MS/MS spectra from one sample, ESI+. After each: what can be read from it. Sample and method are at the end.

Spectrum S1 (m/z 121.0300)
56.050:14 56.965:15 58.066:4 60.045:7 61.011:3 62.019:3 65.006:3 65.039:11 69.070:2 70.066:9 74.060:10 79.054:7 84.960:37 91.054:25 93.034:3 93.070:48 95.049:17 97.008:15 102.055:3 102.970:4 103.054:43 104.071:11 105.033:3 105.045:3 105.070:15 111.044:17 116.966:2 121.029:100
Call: Low-mass fragments fit 74.060 C3H8NO+, 70.066 C4H8N+, 65.039 C5H5+, 60.045 C2H6NO+, 58.066 C3H8N+, 56.050 C3H6N+. It comes off at 1.3 min.

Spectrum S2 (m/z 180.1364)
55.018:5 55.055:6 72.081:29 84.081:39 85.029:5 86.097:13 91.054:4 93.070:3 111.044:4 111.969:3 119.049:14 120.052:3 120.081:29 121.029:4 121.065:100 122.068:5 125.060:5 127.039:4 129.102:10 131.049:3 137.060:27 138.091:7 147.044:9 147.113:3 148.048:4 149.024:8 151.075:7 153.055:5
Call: Low-mass fragments fit 120.081 C8H10N+, 86.097 C5H12N+, 84.081 C5H10N+, 72.081 C4H10N+, 55.055 C4H7+. It comes off at 1.5 min.

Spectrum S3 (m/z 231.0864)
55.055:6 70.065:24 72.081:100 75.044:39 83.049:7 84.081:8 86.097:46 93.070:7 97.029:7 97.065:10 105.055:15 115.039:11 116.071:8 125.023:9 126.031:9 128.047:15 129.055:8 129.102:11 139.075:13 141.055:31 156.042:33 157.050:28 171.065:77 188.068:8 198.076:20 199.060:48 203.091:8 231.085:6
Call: Neutral losses: CH4O to 199.060, C2H4O2 to 171.065. Low-mass fragments fit 141.055 C7H9O3+, 125.023 C6H5O3+, 115.039 C5H7O3+, 105.055 C4H9O3+, 97.065 C6H9O+, 97.029 C5H5O2+, 93.070 C7H9+, 84.081 C5H10N+, 83.049 C5H7O+, 75.044 C3H7O2+, 72.081 C4H10N+, 70.065 C4H8N+, 55.055 C4H7+. It comes off at 1.5 min.

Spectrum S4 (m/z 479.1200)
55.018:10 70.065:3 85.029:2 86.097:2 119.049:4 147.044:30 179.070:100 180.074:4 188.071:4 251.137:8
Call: Low-mass fragments fit 55.018 C3H3O+. Tentative formulas, best first: C23H19N4O8+ (score 0.09, explains 92%). It comes off at 1.0 min.

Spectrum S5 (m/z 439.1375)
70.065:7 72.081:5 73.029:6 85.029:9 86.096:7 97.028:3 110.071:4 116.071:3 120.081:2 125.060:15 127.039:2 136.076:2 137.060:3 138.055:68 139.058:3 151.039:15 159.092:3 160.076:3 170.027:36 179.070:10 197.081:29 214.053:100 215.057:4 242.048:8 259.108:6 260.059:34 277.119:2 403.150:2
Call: Low-mass fragments fit 125.060 C7H9O2+, 86.096 C5H12N+, 85.029 C4H5O2+, 73.029 C3H5O2+, 70.065 C4H8N+. Tentative formulas, best first: C16H27N2O10S+ (score 0.29, explains 95%). It comes off at 1.6 min.

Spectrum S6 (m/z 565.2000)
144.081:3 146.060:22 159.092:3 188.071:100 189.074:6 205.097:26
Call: Tentative formulas, best first: C30H33N2O7S+ (score 0.13, explains 100%). It comes off at 1.0 min.

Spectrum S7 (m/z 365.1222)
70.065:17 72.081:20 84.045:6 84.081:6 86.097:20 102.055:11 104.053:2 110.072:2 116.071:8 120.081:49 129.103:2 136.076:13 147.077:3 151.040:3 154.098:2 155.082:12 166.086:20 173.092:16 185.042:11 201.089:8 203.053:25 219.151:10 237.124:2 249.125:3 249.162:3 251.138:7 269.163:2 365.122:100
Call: Low-mass fragments fit 173.092 C7H13N2O3+, 147.077 C5H11N2O3+, 120.081 C8H10N+, 116.071 C5H10NO2+, 102.055 C4H8NO2+, 86.097 C5H12N+, 84.081 C5H10N+, 84.045 C4H6NO+, 72.081 C4H10N+, 70.065 C4H8N+. It comes off at 1.4 min.

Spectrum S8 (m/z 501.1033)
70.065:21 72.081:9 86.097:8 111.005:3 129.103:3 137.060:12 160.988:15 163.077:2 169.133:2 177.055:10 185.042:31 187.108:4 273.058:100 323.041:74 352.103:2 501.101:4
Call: Low-mass fragments fit 86.097 C5H12N+, 72.081 C4H10N+, 70.065 C4H8N+. It comes off at 1.3 min.

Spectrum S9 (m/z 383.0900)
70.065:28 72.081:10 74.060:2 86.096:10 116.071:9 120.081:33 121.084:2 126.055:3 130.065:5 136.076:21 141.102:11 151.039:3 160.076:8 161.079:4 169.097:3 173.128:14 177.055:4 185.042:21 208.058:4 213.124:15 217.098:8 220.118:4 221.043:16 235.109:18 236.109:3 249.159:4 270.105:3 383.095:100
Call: Low-mass fragments fit 130.065 C9H8N+, 126.055 C6H8NO2+, 120.081 C8H10N+, 116.071 C5H10NO2+, 86.096 C5H12N+, 74.060 C3H8NO+, 72.081 C4H10N+, 70.065 C4H8N+. Tentative formulas, best first: C16H19N2O7S+ (score 0.39, explains 91%). It comes off at 0.9 min.

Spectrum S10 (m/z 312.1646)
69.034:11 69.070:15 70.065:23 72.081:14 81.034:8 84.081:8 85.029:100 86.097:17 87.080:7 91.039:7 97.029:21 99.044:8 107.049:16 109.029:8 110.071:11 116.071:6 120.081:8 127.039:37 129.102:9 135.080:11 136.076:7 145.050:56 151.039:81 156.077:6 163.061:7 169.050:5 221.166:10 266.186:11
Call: Best ion formula, uncertain: C12H26NO8+. This scan alone may not settle the call. (p = 0.76). It comes off at 1.5 min.
Fragment ions: m/z 69.034 C4H5O+; m/z 69.070 C5H9+; m/z 81.034 C5H5O+; m/z 85.029 C4H5O2+; m/z 87.080 C5H11O+; m/z 91.039 C3H7O3+; m/z 97.029 C5H5O2+; m/z 99.044 C5H7O2+; m/z 107.049 C7H7O+; m/z 109.029 C6H5O2+; m/z 127.039 C6H7O3+; m/z 135.080 C9H11O+; m/z 145.050 C6H9O4+; m/z 151.039 C8H7O3+; m/z 163.061 C6H11O5+; m/z 169.050 C8H9O4+

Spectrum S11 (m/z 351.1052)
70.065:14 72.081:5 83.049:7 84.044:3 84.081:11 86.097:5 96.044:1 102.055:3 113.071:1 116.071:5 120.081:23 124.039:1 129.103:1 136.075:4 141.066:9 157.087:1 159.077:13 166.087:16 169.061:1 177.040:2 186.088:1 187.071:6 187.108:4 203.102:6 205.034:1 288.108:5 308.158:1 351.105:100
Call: Low-mass fragments fit 159.077 C6H11N2O3+, 157.087 C8H13O3+, 141.066 C6H9N2O2+, 120.081 C8H10N+, 116.071 C5H10NO2+, 102.055 C4H8NO2+, 86.097 C5H12N+, 84.081 C5H10N+, 84.044 C4H6NO+, 83.049 C5H7O+, 72.081 C4H10N+, 70.065 C4H8N+. Tentative formulas, best first: C12H19N2O10+ (score 0.10, explains 100%). It comes off at 1.3 min.

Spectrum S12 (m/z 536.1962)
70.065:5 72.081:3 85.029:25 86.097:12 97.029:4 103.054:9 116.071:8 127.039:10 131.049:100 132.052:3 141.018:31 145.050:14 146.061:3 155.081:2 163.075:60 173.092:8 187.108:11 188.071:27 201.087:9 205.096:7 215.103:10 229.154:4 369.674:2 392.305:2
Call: Best ion formula, uncertain: C22H34NO14+. (p = 0.57). It comes off at 1.0 min.
Fragment ions: m/z 85.029 C4H5O2+; m/z 97.029 C5H5O2+; m/z 103.054 C8H7+; m/z 127.039 C6H7O3+; m/z 131.049 C9H7O+; m/z 141.018 C6H5O4+; m/z 145.050 C6H9O4+; m/z 163.075 C10H11O2+; m/z 188.071 C11H10NO2+

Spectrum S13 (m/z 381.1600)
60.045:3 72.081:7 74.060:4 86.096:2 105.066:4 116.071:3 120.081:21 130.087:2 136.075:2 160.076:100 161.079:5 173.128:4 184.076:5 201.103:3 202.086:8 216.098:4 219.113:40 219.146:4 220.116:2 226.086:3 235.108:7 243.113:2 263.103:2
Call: Low-mass fragments fit 120.081 C8H10N+, 72.081 C4H10N+. It comes off at 1.1 min.

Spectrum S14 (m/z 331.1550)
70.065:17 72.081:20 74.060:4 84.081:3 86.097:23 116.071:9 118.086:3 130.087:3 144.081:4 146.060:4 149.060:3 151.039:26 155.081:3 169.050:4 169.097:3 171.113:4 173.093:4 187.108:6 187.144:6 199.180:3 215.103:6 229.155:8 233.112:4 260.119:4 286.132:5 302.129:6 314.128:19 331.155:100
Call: Neutral losses: NH3 to 314.128. Low-mass fragments fit 144.081 C10H10N+, 130.087 C6H12NO2+, 118.086 C5H12NO2+, 116.071 C5H10NO2+, 86.097 C5H12N+, 84.081 C5H10N+, 74.060 C3H8NO+, 72.081 C4H10N+, 70.065 C4H8N+. It comes off at 1.3 min.

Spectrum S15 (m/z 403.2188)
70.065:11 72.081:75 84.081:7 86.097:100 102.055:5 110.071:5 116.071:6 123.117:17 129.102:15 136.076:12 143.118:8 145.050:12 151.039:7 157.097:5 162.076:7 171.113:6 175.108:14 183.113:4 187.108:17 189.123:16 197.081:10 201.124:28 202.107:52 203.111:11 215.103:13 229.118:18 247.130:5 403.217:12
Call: C17H31N4O7+; most likely C17H30N4O7 as [M+H]+. No structure assigned. (p = 0.76). It comes off at 1.5 min.
Fragment ions: m/z 70.065 C4H8N+; m/z 72.081 C4H10N+; m/z 84.081 C5H10N+; m/z 86.097 C5H12N+; m/z 102.055 C4H8NO2+; m/z 110.071 C5H8N3+; m/z 116.071 C5H10NO2+; m/z 123.117 C9H15+; m/z 129.102 C6H13N2O+; m/z 136.076 C8H10NO+; m/z 143.118 C7H15N2O+; m/z 145.050 C6H9O4+; m/z 151.039 C8H7O3+; m/z 157.097 C7H13N2O2+; m/z 162.076 C6H12NO4+; m/z 171.113 C8H15N2O2+; m/z 175.108 C7H15N2O3+; m/z 183.113 C9H15N2O2+; m/z 187.108 C8H15N2O3+; m/z 189.123 C8H17N2O3+; m/z 197.081 C10H13O4+; m/z 201.124 C9H17N2O3+; m/z 202.107 C9H16NO4+; m/z 215.103 C9H15N2O4+; m/z 229.118 C10H17N2O4+; m/z 247.130 C10H19N2O5+; m/z 403.217 C17H31N4O7+ precursor

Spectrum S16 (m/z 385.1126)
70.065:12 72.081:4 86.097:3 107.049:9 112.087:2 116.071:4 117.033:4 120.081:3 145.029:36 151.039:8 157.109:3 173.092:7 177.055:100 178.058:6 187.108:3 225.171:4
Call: Low-mass fragments fit 173.092 C7H13N2O3+, 107.049 C7H7O+, 70.065 C4H8N+. It comes off at 1.4 min.

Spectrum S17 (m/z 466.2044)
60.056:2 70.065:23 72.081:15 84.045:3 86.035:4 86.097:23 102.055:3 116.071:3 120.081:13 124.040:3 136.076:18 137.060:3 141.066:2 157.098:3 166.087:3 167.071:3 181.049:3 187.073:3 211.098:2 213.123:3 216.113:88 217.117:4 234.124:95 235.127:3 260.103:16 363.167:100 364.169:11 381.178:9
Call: Low-mass fragments fit 136.076 C8H10NO+, 120.081 C8H10N+, 86.097 C5H12N+, 72.081 C4H10N+, 70.065 C4H8N+. It comes off at 1.5 min.

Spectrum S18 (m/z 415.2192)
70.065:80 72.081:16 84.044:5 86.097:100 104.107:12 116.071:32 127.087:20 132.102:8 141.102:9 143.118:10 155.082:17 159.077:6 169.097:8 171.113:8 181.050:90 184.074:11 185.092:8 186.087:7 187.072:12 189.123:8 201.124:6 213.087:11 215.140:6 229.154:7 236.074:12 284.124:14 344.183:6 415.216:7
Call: C18H31N4O7+; most likely C18H30N4O7 as [M+H]+. No structure assigned. This scan alone may not settle the call. (p = 0.90). It comes off at 1.7 min.
Fragment ions: m/z 70.065 C4H8N+; m/z 72.081 C4H10N+; m/z 84.044 C4H6NO+; m/z 86.097 C5H12N+; m/z 104.107 C5H14NO+; m/z 116.071 C5H10NO2+; m/z 127.087 C6H11N2O+; m/z 132.102 C6H14NO2+; m/z 141.102 C7H13N2O+; m/z 143.118 C7H15N2O+; m/z 155.082 C7H11N2O2+; m/z 159.077 C6H11N2O3+; m/z 169.097 C8H13N2O2+; m/z 171.113 C8H15N2O2+; m/z 181.050 C9H9O4+; m/z 184.074 C9H12O4+•; m/z 185.092 C8H13N2O3+; m/z 186.087 C7H12N3O3+; m/z 187.072 C7H11N2O4+; m/z 189.123 C8H17N2O3+; m/z 201.124 C9H17N2O3+; m/z 213.087 C9H13N2O4+; m/z 215.140 C10H19N2O3+; m/z 229.154 C11H21N2O3+; m/z 284.124 C12H18N3O5+; m/z 344.183 C15H26N3O6+; m/z 415.216 C18H31N4O7+ precursor

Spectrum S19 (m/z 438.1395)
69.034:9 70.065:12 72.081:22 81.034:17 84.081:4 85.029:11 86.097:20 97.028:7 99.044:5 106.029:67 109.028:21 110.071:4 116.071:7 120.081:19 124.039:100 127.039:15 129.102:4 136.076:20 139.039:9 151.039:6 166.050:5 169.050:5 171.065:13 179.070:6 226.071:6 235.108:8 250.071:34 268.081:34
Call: C20H24NO10+; most likely C20H23NO10 as [M+H]+. No structure assigned. (p = 0.78). It comes off at 1.7 min.
Fragment ions: m/z 69.034 C4H5O+; m/z 70.065 C4H8N+; m/z 72.081 C4H10N+; m/z 81.034 C5H5O+; m/z 84.081 C5H10N+; m/z 85.029 C4H5O2+; m/z 86.097 C5H12N+; m/z 97.028 C5H5O2+; m/z 99.044 C5H7O2+; m/z 106.029 C6H4NO+; m/z 109.028 C6H5O2+; m/z 116.071 C5H10NO2+; m/z 120.081 C8H10N+; m/z 124.039 C6H6NO2+; m/z 127.039 C6H7O3+; m/z 136.076 C8H10NO+; m/z 139.039 C7H7O3+; m/z 151.039 C8H7O3+; m/z 166.050 C8H8NO3+; m/z 169.050 C8H9O4+; m/z 171.065 C8H11O4+; m/z 179.070 C10H11O3+; m/z 226.071 C10H12NO5+; m/z 250.071 C12H12NO5+; m/z 268.081 C12H14NO6+

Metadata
Source given for the study: environmental samples
Acquired on: Q Exactive
Preparation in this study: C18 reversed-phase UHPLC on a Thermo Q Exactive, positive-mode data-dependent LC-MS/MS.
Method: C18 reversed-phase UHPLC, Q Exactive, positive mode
Data set: EMP 500 Metabolomics
Tags: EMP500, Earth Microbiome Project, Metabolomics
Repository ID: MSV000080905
